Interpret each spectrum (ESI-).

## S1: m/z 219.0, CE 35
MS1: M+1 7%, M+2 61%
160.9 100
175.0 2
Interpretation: Tentative composition C8H5Cl2O3-. It comes off at 37.6 min.

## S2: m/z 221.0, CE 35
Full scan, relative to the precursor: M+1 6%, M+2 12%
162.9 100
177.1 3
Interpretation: Tentative composition C8H5Cl2O3-. What was isolated is the M+2 isotope of that ion. It comes off at 37.6 min.

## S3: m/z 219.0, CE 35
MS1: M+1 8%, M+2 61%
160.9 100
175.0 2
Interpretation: Composition C8H5Cl2O3-; not identified further. This scan alone may not settle the call. It comes off at 37.6 min.

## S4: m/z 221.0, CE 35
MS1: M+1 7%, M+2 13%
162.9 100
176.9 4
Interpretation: [M-H]- of C8H6Cl2O3; best candidate, uncertain: 2,4-Dichlorophenoxyacetic acid, O=C(O)COc1ccc(Cl)cc1Cl. Likely class: Benzene and substituted derivatives. What was isolated is the M+2 isotope of that ion. Estimated probability 0.62. It comes off at 37.6 min.

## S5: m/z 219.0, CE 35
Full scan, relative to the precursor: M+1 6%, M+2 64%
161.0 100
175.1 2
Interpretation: Tentative composition C8H5Cl2O3-. This scan alone may not settle the call. It comes off at 37.6 min.

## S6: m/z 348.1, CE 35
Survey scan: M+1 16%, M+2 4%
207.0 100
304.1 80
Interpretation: Tentative composition C16H18N3O4S-. This scan alone may not settle the call. It comes off at 37.6 min.

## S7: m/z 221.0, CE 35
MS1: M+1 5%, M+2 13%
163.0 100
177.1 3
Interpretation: Composition C8H5Cl2O3-; not identified further. What was isolated is the M+2 isotope of that ion. It comes off at 37.6 min.

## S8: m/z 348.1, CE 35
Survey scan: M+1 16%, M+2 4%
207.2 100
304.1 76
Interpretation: Tentative composition C16H18N3O4S-. This scan alone may not settle the call. It comes off at 37.7 min.

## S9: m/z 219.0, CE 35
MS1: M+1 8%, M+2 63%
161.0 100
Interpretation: Composition C8H5Cl2O3-; not identified further. This scan alone may not settle the call. It comes off at 37.7 min.

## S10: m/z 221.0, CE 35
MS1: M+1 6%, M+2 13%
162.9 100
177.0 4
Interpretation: Tentative composition C8H5Cl2O3-. What was isolated is the M+2 isotope of that ion. It comes off at 37.7 min.

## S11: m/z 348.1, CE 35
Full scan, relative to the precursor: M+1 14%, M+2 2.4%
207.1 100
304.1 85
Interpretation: Tentative composition C16H18N3O4S-. This scan alone may not settle the call. It comes off at 37.7 min.

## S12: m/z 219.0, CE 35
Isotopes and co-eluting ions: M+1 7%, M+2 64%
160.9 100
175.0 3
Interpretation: Tentative composition C8H5Cl2O3-. It comes off at 37.7 min.

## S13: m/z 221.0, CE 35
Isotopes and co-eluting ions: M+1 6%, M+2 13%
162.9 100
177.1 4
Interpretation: Composition C8H5Cl2O3-; not identified further. What was isolated is the M+2 isotope of that ion. It comes off at 37.7 min.

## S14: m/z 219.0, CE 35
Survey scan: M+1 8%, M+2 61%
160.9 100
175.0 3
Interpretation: Composition C8H5Cl2O3-; not identified further. This scan alone may not settle the call. It comes off at 37.7 min.

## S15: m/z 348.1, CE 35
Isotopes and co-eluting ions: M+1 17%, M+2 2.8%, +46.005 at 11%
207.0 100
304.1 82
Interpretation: Tentatively Ampicillin, CC1(C)SC2C(NC(=O)C(N)c3ccccc3)C(=O)N2C1C(=O)O or a related isomer (C16H19N3O4S, [M-H]-). This scan alone may not settle the call. Estimated probability 0.68. It comes off at 37.7 min.
Chance of each structure for C16H19N3O4S [M-H]-: Ampicillin, CC1(C)SC2C(NC(=O)C(N)c3ccccc3)C(=O)N2C1C(=O)O 0.68; Penicillin T, CC1(C)SC2C(NC(=O)Cc3ccc(N)cc3)C(=O)N2C1C(=O)O 0.03; something else 0.29

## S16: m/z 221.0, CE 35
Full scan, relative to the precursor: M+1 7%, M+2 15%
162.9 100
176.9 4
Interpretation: Tentative composition C8H5Cl2O3-. What was isolated is the M+2 isotope of that ion. It comes off at 37.7 min.

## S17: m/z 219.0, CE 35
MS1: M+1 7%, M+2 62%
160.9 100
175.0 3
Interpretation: Composition C8H5Cl2O3-; not identified further. This scan alone may not settle the call. It comes off at 37.7 min.

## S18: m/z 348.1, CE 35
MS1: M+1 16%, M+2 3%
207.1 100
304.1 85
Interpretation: Tentative composition C16H18N3O4S-. This scan alone may not settle the call. It comes off at 37.7 min.

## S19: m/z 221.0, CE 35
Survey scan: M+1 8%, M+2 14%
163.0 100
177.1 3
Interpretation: Tentative composition C8H5Cl2O3-. What was isolated is the M+2 isotope of that ion. It comes off at 37.8 min.

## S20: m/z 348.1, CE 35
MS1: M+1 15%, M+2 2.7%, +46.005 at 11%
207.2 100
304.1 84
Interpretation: Tentative composition C16H18N3O4S-. This scan alone may not settle the call. It comes off at 37.8 min.

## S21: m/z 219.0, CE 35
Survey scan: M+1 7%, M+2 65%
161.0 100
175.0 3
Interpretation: Tentative composition C8H5Cl2O3-. This scan alone may not settle the call. It comes off at 37.8 min.

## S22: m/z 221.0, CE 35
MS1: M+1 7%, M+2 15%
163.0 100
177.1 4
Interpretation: Composition C8H5Cl2O3-; not identified further. What was isolated is the M+2 isotope of that ion. It comes off at 37.8 min.

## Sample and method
Listed for the study as a whole: Jatropha curcas, blank sample
Mass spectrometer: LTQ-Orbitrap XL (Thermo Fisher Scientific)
Sample: tissue: fruit; isolate: KDRI2022_SE15_JC0004; dev stage: stage 4; organism: Jatropha curcas
Project: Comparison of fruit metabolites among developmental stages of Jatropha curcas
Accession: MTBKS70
